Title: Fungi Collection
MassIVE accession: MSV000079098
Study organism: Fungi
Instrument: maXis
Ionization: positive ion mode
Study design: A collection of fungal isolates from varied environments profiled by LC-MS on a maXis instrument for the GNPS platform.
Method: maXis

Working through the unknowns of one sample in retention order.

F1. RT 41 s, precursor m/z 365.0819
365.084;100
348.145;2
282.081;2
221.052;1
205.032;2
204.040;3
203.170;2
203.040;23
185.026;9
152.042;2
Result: Ranked ion formulas (unconfirmed): C16H18ClN4O2S+ (score 0.21, explains 76%). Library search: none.

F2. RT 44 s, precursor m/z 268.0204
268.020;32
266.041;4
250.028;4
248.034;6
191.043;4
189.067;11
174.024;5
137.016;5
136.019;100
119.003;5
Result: Ranked ion formulas (unconfirmed): C10H10N3O2S2+ (score 0.43, explains 64%). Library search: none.

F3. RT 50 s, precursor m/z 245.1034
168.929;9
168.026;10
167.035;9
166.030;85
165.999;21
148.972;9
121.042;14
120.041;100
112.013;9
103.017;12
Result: Ranked ion formulas (unconfirmed): C12H13N4O2+ (score 0.14, explains 41%). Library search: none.

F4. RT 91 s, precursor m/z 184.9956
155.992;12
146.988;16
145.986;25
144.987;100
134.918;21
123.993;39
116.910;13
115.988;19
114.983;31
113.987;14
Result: Reads as inorganic or metal-containing ion. A better scan would help confirm this.

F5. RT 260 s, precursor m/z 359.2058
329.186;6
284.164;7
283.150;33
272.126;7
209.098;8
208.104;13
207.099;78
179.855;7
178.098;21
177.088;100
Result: Composition C14H27N6O5+; not identified further. Class: Organonitrogen compounds.
Structure candidates for C14H28N6O6 [M+H-H2O]+, most likely first: COCN(CO)c1nc(N(COC)COC)nc(N(COC)COC)n1, p=0.30 | none of these, p=0.70

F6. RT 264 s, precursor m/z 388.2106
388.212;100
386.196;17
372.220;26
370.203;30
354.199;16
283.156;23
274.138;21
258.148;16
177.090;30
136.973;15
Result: Precursor loses H2O to 370.203. Ion formula probably C22H30NO5+.

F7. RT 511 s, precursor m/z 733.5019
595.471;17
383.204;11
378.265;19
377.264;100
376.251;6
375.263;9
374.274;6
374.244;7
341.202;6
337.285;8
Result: Ranked ion formulas (unconfirmed): C39H74O10P+ (score 0.20, explains 89%). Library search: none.

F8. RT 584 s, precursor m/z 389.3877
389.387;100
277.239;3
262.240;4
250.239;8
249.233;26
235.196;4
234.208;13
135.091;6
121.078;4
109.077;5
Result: Ranked ion formulas (unconfirmed): C26H49N2+ (score 0.84, explains 52%). If right, neutral C26H48N2, [M+H]+. Assuming C26H49N2+: assigned ions: 249.233 C16H29N2+, 135.091 C8H11N2+, 109.077 C6H9N2+. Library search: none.

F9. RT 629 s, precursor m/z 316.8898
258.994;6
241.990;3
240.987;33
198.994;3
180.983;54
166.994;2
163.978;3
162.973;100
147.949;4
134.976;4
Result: Reads as inorganic or metal-containing ion.
